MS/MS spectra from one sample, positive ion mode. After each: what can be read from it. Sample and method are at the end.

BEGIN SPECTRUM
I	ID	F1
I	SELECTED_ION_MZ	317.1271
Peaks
- mz=105.0340 intensity=36 ann=C7H5O+
- mz=149.0616 intensity=100 ann=C9H9O2+
- mz=150.0654 intensity=9
- mz=167.0718 intensity=17 ann=C9H11O3+
- mz=178.0650 intensity=18
- mz=179.0362 intensity=7
- mz=182.0594 intensity=34
- mz=194.0601 intensity=37
- mz=197.0831 intensity=29 ann=C10H13O4+
- mz=209.0839 intensity=12 ann=C11H13O4+
END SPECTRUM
Likely formula C14H20O8 ([M+H]+, ion C14H21O8+). This scan alone may not settle the call. tR 152 s.

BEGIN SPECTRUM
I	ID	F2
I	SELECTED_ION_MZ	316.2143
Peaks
- mz=105.0336 intensity=39 ann=C7H5O+
- mz=115.0376 intensity=4
- mz=149.0607 intensity=100 ann=C9H9O2+
- mz=150.0650 intensity=9
- mz=159.0664 intensity=11 ann=C7H11O4+
- mz=176.0939 intensity=6 ann=C7H14NO4+
- mz=216.1254 intensity=25 ann=C10H18NO4+
- mz=316.2139 intensity=9 ann=C16H30NO5+ precursor
END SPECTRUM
Tentatively COC(=O)CCC(=O)OCCN1C(C)(C)CC(O)CC1(C)C or a related isomer (C16H29NO5, [M+H]+). This scan alone may not settle the call. tR 90 s.
Chance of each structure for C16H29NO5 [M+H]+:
- COC(=O)CCC(=O)OCCN1C(C)(C)CC(O)CC1(C)C: 33%
- C=C(CC(=O)OC)OOCCN1C(C)(C)CC(O)CC1(C)C: 6%
- COC(=O)CCC(=O)OCCN1C(C)(C)CCC(O)C1(C)C: 4%
- not listed: 57%

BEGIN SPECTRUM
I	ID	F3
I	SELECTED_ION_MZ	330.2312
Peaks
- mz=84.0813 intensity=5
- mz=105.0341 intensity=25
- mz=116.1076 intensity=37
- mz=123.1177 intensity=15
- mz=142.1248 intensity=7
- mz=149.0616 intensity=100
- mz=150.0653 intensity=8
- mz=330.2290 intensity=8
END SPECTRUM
Fragments with one fitting formula: 84.0813 C5H10N+. Formula candidates: C17H32NO5+ 0.37; C16H33N3O2P+ 0.13. tR 174 s.

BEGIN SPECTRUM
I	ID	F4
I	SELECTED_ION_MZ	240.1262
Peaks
- mz=105.0342 intensity=11 ann=C7H5O+
- mz=105.0735 intensity=6
- mz=107.0871 intensity=9 ann=C8H11+
- mz=111.0313 intensity=11
- mz=123.0796 intensity=7 ann=C8H11O+
- mz=126.0566 intensity=100 ann=C6H8NO2+
- mz=127.0581 intensity=6
- mz=135.0845 intensity=6
- mz=215.0226 intensity=6
- mz=240.1258 intensity=30 ann=C12H18NO4+ precursor
END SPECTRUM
Likely formula C12H17NO4 ([M+H]+, ion C12H18NO4+). tR 169 s.

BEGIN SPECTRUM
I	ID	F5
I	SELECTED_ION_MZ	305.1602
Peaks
- mz=105.0361 intensity=1
- mz=122.0370 intensity=3
- mz=137.0613 intensity=26 ann=C8H9O2+
- mz=138.0640 intensity=2
- mz=153.0722 intensity=2
- mz=181.0649 intensity=1
- mz=215.0609 intensity=1
- mz=305.1602 intensity=100 ann=C12H26NaO7+ precursor
END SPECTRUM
[M+Na]+ of C12H26O7, probably Hexaethylene glycol, OCCOCCOCCOCCOCCOCCO. This ion alone may not settle the call. tR 124 s.

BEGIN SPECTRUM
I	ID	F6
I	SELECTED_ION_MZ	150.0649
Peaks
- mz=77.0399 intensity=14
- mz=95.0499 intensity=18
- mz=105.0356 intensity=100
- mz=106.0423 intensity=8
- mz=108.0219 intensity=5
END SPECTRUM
Likely formula C7H7N3O ([M+H]+, ion C7H8N3O+). Much of the strong signal is not assigned to this ion. tR 138 s.

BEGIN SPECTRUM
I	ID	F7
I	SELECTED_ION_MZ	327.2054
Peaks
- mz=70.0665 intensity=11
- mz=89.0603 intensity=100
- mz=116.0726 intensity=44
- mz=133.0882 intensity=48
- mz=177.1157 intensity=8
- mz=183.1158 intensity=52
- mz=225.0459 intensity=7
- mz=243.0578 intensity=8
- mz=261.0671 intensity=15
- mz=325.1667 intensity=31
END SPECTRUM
Fragments with one fitting formula: 116.0726 C5H10NO2+, 89.0603 C4H9O2+, 70.0665 C4H8N+. Commonly read as 89.0603 (polyethylene glycol unit), though other structures fit. Formula candidates: C15H27N4O4+ 0.11. tR 158 s.

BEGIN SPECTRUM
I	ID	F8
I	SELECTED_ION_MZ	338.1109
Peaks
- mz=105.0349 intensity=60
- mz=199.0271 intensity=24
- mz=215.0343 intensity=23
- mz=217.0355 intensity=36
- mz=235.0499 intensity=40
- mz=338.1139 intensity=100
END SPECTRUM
Ion formula probably C18H18NaO5+. The selected precursor is its M+1 isotope peak. tR 121 s.

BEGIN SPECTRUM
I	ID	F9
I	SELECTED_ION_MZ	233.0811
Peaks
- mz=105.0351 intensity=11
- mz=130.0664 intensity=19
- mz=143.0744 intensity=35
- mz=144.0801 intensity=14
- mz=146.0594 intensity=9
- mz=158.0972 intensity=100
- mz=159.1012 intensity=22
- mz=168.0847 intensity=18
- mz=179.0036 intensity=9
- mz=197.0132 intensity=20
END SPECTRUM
Composition C11H14NaO4+; not identified further. This ion alone may not settle the call. Much of the strong signal is not assigned to this ion. tR 118 s.

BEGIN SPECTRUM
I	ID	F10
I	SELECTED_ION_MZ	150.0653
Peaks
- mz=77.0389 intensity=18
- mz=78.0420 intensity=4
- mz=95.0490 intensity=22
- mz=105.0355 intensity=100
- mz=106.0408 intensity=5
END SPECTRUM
Ion formula probably C7H8N3O+. This scan alone may not settle the call. Much of the strong signal is not assigned to this ion. tR 169 s.

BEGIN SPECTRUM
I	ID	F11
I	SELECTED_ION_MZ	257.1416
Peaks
- mz=81.0702 intensity=14 ann=C6H9+
- mz=102.0915 intensity=13
- mz=105.0713 intensity=26 ann=C8H9+
- mz=123.1149 intensity=14
- mz=133.0658 intensity=25 ann=C9H9O+
- mz=137.0612 intensity=100 ann=C8H9O2+
- mz=145.0514 intensity=12 ann=C6H9O4+
- mz=165.0927 intensity=12 ann=C10H13O2+ (C3H8O3 lost)
- mz=181.0993 intensity=13
- mz=202.1093 intensity=14
END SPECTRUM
Likely formula C13H20O5 ([M+H]+, ion C13H21O5+). This scan alone may not settle the call. tR 164 s.
Chance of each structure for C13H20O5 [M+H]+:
- 2-[4-(3-Hydroxypropyl)-2-methoxyphenoxy]-1,3-propanediol, COc1cc(CCCO)ccc1OC(CO)CO: 40%
- not listed: 60%

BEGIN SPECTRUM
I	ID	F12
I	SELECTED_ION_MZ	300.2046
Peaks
- mz=86.0961 intensity=7
- mz=89.0596 intensity=32 ann=C4H9O2+
- mz=113.1082 intensity=9
- mz=122.0353 intensity=6
- mz=130.0656 intensity=16
- mz=133.0868 intensity=17 ann=C6H13O3+
- mz=137.0611 intensity=100 ann=C8H9O2+
- mz=141.1029 intensity=28
- mz=211.1097 intensity=12
- mz=215.0360 intensity=5
END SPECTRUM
[M+NH4]+ of C12H26O7, probably Hexaethylene glycol, OCCOCCOCCOCCOCCOCCO. tR 126 s.
Chance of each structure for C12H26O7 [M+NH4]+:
- Hexaethylene glycol, OCCOCCOCCOCCOCCOCCO: 89%
- not listed: 11%

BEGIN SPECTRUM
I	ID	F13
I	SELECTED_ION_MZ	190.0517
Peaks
- mz=81.0695 intensity=8
- mz=109.0662 intensity=13
- mz=111.0408 intensity=4
- mz=116.0492 intensity=24 ann=C8H6N+ (C2H2O3 lost)
- mz=137.0582 intensity=7
- mz=144.0462 intensity=18 ann=C9H6NO+ (CH2O2 lost)
- mz=162.0559 intensity=100 ann=C9H8NO2+ (CO lost)
- mz=163.0583 intensity=10
END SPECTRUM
[M+H]+ of C10H7NO3, probably Kynurenic acid, O=C(O)c1cc(=O)c2ccccc2[nH]1. Likely class: Quinolines and derivatives. tR 79 s.
Chance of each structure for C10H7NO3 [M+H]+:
- Kynurenic acid, O=C(O)c1cc(=O)c2ccccc2[nH]1: 78%
- 8-hydroxy-2-quinolinecarboxylic acid, O=C(O)c1ccc2cccc(O)c2n1: 5%
- not listed: 17%

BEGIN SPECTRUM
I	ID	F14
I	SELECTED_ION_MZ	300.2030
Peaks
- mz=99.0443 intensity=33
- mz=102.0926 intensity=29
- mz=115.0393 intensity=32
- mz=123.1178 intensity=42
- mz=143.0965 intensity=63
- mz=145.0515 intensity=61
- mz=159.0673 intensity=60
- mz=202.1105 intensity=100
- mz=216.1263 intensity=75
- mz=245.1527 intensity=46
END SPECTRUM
Unknown. tR 172 s.

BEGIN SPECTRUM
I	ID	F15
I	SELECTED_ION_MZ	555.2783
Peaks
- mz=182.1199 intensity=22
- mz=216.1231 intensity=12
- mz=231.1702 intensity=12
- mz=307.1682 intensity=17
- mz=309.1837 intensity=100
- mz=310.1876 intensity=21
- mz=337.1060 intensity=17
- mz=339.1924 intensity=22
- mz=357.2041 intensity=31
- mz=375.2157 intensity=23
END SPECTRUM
Neutral losses: C6H12O6 to 375.2157, C12H20O10 to 231.1702. tR 78 s.

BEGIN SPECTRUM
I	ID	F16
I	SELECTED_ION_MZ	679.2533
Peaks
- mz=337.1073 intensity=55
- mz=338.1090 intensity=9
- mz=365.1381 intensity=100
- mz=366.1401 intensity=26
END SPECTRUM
Formula candidates: C29H43O18+ 0.13. tR 73 s.

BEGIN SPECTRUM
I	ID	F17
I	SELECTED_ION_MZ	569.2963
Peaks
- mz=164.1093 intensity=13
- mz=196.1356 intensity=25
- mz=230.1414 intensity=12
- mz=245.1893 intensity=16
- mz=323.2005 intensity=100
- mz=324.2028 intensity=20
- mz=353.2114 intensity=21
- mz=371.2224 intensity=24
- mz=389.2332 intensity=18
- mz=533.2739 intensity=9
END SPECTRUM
Neutral losses: C6H12O6 to 389.2332, C12H20O10 to 245.1893. tR 144 s.

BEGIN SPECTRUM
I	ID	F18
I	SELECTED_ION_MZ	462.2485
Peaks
- mz=116.0710 intensity=21 ann=C5H10NO2+
- mz=170.0821 intensity=17 ann=C8H12NO3+
- mz=188.0941 intensity=100 ann=C8H14NO4+
- mz=212.1309 intensity=26 ann=C11H18NO3+
- mz=230.1411 intensity=18 ann=C11H20NO4+
- mz=235.1471 intensity=62
- mz=263.1421 intensity=25
- mz=265.1571 intensity=21
- mz=283.1697 intensity=76
- mz=301.1784 intensity=21
END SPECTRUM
Likely formula C20H35N3O9 ([M+H]+, ion C20H36N3O9+). tR 131 s.
Chance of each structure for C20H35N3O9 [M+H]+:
- CC(C)CC(NC(=O)C(C)NCC(=O)C(O)C(O)C(O)CO)C(=O)N1CCCC1C(=O)O (in silico): 7%
- CCC(C)C(NC(=O)C(C)NCC(=O)C(O)C(O)C(O)CO)C(=O)N1CCCC1C(=O)O (in silico): 5%
- not listed: 88%

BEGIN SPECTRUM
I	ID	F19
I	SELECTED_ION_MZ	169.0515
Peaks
- mz=68.9971 intensity=18 ann=C3HO2+
- mz=84.9603 intensity=6
- mz=98.0370 intensity=5
- mz=111.0081 intensity=100 ann=C5H3O3+ (C3H6O lost)
- mz=112.0129 intensity=6
- mz=124.0165 intensity=6
- mz=126.0318 intensity=33
- mz=127.0387 intensity=4 ann=C6H7O3+ (C2H2O lost)
- mz=141.0564 intensity=38 ann=C7H9O3+ (CO lost)
END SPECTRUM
[M+H]+ of C8H8O4; best candidate, uncertain: 2,6-Dimethoxyquinone, COC1=CC(=O)C=C(OC)C1=O. tR 110 s.
Chance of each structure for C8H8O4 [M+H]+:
- 2,6-Dimethoxyquinone, COC1=CC(=O)C=C(OC)C1=O: 60%
- 2,5-Dimethoxy-1,4-benzoquinone, COC1=CC(=O)C(OC)=CC1=O: 14%
- 4,5-dimethoxycyclohexa-3,5-diene-1,2-dione, COC1=CC(=O)C(=O)C=C1OC: 5%
- 3,5-dimethoxycyclohexa-3,5-diene-1,2-dione, COC1=CC(=O)C(=O)C(OC)=C1: 4%
- not listed: 17%

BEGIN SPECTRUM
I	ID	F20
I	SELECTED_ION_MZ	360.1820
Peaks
- mz=84.0431 intensity=8
- mz=86.0962 intensity=16
- mz=105.0345 intensity=76 ann=C7H5O+
- mz=129.0664 intensity=14
- mz=149.0221 intensity=9
- mz=163.0768 intensity=100 ann=C10H11O2+
- mz=164.0802 intensity=11
- mz=169.1372 intensity=8
- mz=197.1308 intensity=26
- mz=200.1294 intensity=17 ann=C10H18NO3+
END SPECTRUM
[M+NH4]+ of C20H22O5; best candidate, uncertain: Di(propylene glycol) dibenzoate, CC(COCC(C)OC(=O)c1ccccc1)OC(=O)c1ccccc1. Likely class: Benzene and substituted derivatives. tR 91 s.
Chance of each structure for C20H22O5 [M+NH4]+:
- Di(propylene glycol) dibenzoate, CC(COCC(C)OC(=O)c1ccccc1)OC(=O)c1ccccc1: 60%
- 2-(2-benzoyloxypropoxy)propyl benzoate, CC(COC(=O)c1ccccc1)OCC(C)OC(=O)c1ccccc1: 14%
- 2-(1-benzoyloxypropan-2-yloxy)propyl benzoate, CC(COC(=O)c1ccccc1)OC(C)COC(=O)c1ccccc1: 6%
- 3-(3-benzoyloxypropoxy)propyl benzoate, O=C(OCCCOCCCOC(=O)c1ccccc1)c1ccccc1: 4%
- not listed: 16%

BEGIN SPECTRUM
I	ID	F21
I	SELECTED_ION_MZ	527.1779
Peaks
- mz=149.0596 intensity=15
- mz=211.1469 intensity=10
- mz=212.1210 intensity=13
- mz=267.1258 intensity=10 ann=C14H19O5+
- mz=283.1550 intensity=24
- mz=329.0888 intensity=13
- mz=337.1105 intensity=38
- mz=465.1811 intensity=15
- mz=467.1634 intensity=9
- mz=527.1777 intensity=100 ann=C22H32NaO13+ precursor
END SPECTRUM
Likely formula C22H32O13 ([M+Na]+, ion C22H32NaO13+). This scan alone may not settle the call. tR 167 s.
Chance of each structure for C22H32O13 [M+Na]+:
- COc1cc(CC(O)CO)ccc1OC1OC(COC(=O)CC(C)(O)CC(=O)O)C(O)C(O)C1O (in silico): 14%
- not listed: 86%

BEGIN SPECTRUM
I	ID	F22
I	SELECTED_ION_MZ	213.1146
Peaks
- mz=77.0373 intensity=8 ann=C6H5+
- mz=91.0530 intensity=8 ann=C7H7+
- mz=95.0500 intensity=10 ann=C6H7O+
- mz=105.0341 intensity=43 ann=C7H5O+
- mz=107.0498 intensity=33 ann=C7H7O+
- mz=115.0553 intensity=10 ann=C9H7+ (C2H10O4 lost)
- mz=123.0447 intensity=12 ann=C7H7O2+ (C4H10O2 lost)
- mz=135.0821 intensity=21 ann=C9H11O+ (C2H6O3 lost)
- mz=149.0614 intensity=14 ann=C9H9O2+ (C2H8O2 lost)
- mz=167.0724 intensity=100 ann=C9H11O3+ (C2H6O lost)
END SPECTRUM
Likely formula C11H16O4 ([M+H]+, ion C11H17O4+). This scan alone may not settle the call. tR 149 s.
Chance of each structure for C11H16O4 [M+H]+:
- 4-(3-hydroxypropyl)-2,6-dimethoxyphenol, COc1cc(CCCO)cc(OC)c1O: 10%
- 2-[2-hydroxyethoxy(phenyl)methoxy]ethanol, OCCOC(OCCO)c1ccccc1: 3%
- not listed: 87%

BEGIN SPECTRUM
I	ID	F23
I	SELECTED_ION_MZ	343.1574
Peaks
- mz=105.0336 intensity=100 ann=C7H5O+
- mz=106.0382 intensity=7
- mz=144.1029 intensity=9
- mz=163.0773 intensity=95 ann=C10H11O2+
- mz=164.0817 intensity=10
- mz=183.0663 intensity=5 ann=C9H11O4+
- mz=193.0545 intensity=7
END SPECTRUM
[M+H]+ of C20H22O5; best candidate, uncertain: Di(propylene glycol) dibenzoate, CC(COCC(C)OC(=O)c1ccccc1)OC(=O)c1ccccc1. tR 125 s.
Chance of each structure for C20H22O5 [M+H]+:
- Di(propylene glycol) dibenzoate, CC(COCC(C)OC(=O)c1ccccc1)OC(=O)c1ccccc1: 60%
- 2-(2-benzoyloxypropoxy)propyl benzoate, CC(COC(=O)c1ccccc1)OCC(C)OC(=O)c1ccccc1: 11%
- 3-(3-benzoyloxypropoxy)propyl benzoate, O=C(OCCCOCCCOC(=O)c1ccccc1)c1ccccc1: 10%
- 2-(1-benzoyloxypropan-2-yloxy)propyl benzoate, CC(COC(=O)c1ccccc1)OC(C)COC(=O)c1ccccc1: 9%
- not listed: 10%

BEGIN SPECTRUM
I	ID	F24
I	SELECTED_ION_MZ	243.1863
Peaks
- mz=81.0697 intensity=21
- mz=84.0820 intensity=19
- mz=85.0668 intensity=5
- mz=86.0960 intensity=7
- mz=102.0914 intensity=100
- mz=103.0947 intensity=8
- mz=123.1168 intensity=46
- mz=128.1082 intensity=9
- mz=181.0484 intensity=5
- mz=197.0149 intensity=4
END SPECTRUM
Fragments with one fitting formula: 86.0960 C5H12N+, 84.0820 C5H10N+. Commonly read as 84.0820 (lysine or pipecolate immonium), though other structures fit. tR 111 s.

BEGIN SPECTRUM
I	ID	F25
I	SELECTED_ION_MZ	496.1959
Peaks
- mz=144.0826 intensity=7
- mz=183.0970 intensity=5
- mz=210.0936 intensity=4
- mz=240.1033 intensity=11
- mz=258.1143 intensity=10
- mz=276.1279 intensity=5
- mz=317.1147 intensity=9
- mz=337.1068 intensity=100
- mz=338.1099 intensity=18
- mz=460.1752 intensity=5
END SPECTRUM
Formula candidates: C22H30N3O10+ 0.14. tR 59 s.

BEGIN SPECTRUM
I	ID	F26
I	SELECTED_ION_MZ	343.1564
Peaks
- mz=98.0595 intensity=9
- mz=105.0334 intensity=100 ann=C7H5O+
- mz=106.0378 intensity=10
- mz=136.0757 intensity=15
- mz=154.0754 intensity=6
- mz=155.0821 intensity=7
- mz=163.0769 intensity=97 ann=C10H11O2+
- mz=164.0808 intensity=15
- mz=216.0323 intensity=10
- mz=261.1252 intensity=11
END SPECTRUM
Tentatively Di(propylene glycol) dibenzoate, CC(COCC(C)OC(=O)c1ccccc1)OC(=O)c1ccccc1 or a related isomer (C20H22O5, [M+H]+). This scan alone may not settle the call. tR 53 s.
Chance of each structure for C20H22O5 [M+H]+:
- Di(propylene glycol) dibenzoate, CC(COCC(C)OC(=O)c1ccccc1)OC(=O)c1ccccc1: 28%
- 2-(2-benzoyloxypropoxy)propyl benzoate, CC(COC(=O)c1ccccc1)OCC(C)OC(=O)c1ccccc1: 17%
- 3-(3-benzoyloxypropoxy)propyl benzoate, O=C(OCCCOCCCOC(=O)c1ccccc1)c1ccccc1: 9%
- not listed: 46%

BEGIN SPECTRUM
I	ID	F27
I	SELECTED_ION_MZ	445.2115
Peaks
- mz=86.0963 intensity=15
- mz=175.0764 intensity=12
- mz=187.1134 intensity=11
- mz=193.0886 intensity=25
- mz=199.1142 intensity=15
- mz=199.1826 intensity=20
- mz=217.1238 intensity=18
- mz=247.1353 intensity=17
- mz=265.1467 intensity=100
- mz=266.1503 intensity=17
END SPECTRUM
Neutral losses: C6H12O6 to 265.1467. Fragments with one fitting formula: 86.0963 C5H12N+. Commonly read as 86.0963 (leucine or isoleucine immonium), though other structures fit. Formula candidates: C22H29N4O6+ 0.09. tR 174 s.

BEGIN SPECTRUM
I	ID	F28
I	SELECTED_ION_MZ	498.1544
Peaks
- mz=153.0566 intensity=19 ann=C8H9O3+
- mz=154.0634 intensity=5
- mz=170.0581 intensity=5
- mz=185.0833 intensity=100 ann=C9H13O4+
- mz=186.0868 intensity=10
- mz=197.0844 intensity=8 ann=C7H17O4S+
- mz=209.0834 intensity=9
- mz=227.0935 intensity=7
- mz=268.0758 intensity=6
- mz=403.0939 intensity=6
END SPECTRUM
Ion formula probably C19H29N3NaO9S+. This ion alone may not settle the call. tR 151 s.

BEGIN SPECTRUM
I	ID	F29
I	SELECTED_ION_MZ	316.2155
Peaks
- mz=81.0703 intensity=10 ann=C6H9+
- mz=84.0811 intensity=8 ann=C5H10N+
- mz=102.0921 intensity=100 ann=C5H12NO+
- mz=103.0954 intensity=6
- mz=105.0344 intensity=19 ann=C7H5O+
- mz=115.0401 intensity=9 ann=C5H7O3+
- mz=123.1180 intensity=37 ann=C9H15+
- mz=128.1078 intensity=10 ann=C7H14NO+
- mz=149.0616 intensity=51 ann=C9H9O2+
- mz=316.2152 intensity=19 ann=C16H30NO5+ precursor
END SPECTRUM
Likely formula C16H29NO5 ([M+H]+, ion C16H30NO5+). tR 141 s.
Chance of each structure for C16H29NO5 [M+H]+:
- COC(=O)CCC(=O)OCCN1C(C)(C)CC(O)CC1(C)C: 21%
- COC(=O)CCC(=O)OC1CC(C)(C)N(CCO)C(C)(C)C1 (in silico): 6%
- not listed: 73%

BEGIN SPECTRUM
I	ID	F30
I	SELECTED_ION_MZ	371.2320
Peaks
- mz=89.0600 intensity=100 ann=C4H9O2+
- mz=99.0451 intensity=10 ann=C5H7O2+
- mz=105.0351 intensity=7 ann=C7H5O+
- mz=133.0876 intensity=51 ann=C6H13O3+
- mz=149.0602 intensity=6 ann=C9H9O2+
- mz=177.1178 intensity=10
- mz=369.1920 intensity=10
- mz=371.2278 intensity=5 ann=C16H35O9+ precursor
END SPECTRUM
[M+H]+ of C16H34O9, probably Octaethylene glycol, OCCOCCOCCOCCOCCOCCOCCOCCO. Likely class: Organooxygen compounds. tR 170 s.
Chance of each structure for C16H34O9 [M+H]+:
- Octaethylene glycol, OCCOCCOCCOCCOCCOCCOCCOCCO: 90%
- not listed: 10%

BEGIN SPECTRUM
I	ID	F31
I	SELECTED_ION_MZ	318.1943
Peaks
- mz=85.0289 intensity=14 ann=C4H5O2+
- mz=102.0920 intensity=14 ann=C5H12NO+
- mz=105.0334 intensity=58 ann=C7H5O+
- mz=106.0380 intensity=33
- mz=149.0615 intensity=100 ann=C9H9O2+
- mz=150.0647 intensity=86
- mz=157.0872 intensity=15 ann=C8H13O3+
- mz=182.0603 intensity=15
- mz=194.0631 intensity=10
- mz=318.1950 intensity=16 ann=C15H28NO6+ precursor
END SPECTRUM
A weak lead: CAR 8:1;O2, C15H27NO6, [M+H]+. tR 156 s.

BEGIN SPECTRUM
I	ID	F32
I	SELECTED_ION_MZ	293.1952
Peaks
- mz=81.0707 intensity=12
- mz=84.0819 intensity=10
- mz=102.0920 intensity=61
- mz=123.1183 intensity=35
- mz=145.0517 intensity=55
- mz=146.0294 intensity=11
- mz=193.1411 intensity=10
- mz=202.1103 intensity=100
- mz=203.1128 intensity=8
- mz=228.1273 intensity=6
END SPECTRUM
Fragments with one fitting formula: 123.1183 C9H15+, 84.0819 C5H10N+. tR 159 s.

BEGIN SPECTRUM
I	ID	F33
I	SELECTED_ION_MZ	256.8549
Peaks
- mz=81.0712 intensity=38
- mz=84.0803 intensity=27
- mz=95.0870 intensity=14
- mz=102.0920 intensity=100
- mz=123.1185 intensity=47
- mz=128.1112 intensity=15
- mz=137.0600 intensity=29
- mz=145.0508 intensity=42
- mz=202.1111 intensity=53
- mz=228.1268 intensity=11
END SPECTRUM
No confident match or formula. tR 165 s.

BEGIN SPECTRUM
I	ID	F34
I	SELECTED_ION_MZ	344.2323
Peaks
- mz=89.0599 intensity=100 ann=C4H9O2+
- mz=105.0344 intensity=41 ann=C7H5O+
- mz=106.0391 intensity=4
- mz=133.0877 intensity=62 ann=C6H13O3+
- mz=134.0913 intensity=5
- mz=163.0780 intensity=42 ann=C10H11O2+
- mz=164.0820 intensity=7
- mz=177.1151 intensity=18
- mz=185.0847 intensity=6
- mz=327.2077 intensity=13
END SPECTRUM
[M+NH4]+ of C14H30O8, probably heptaethylene glycol, OCCOCCOCCOCCOCCOCCOCCO. tR 157 s.
Chance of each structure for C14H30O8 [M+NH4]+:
- heptaethylene glycol, OCCOCCOCCOCCOCCOCCOCCO: 88%
- not listed: 12%

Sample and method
Source: Homo sapiens
MS platform: maXis
Preparation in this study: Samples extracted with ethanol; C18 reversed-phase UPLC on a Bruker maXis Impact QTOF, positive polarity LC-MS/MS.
Material: feces
Clinical group: healthy late preterm infant
Method: C18 RP-UPLC maXis Impact positive mode
Repository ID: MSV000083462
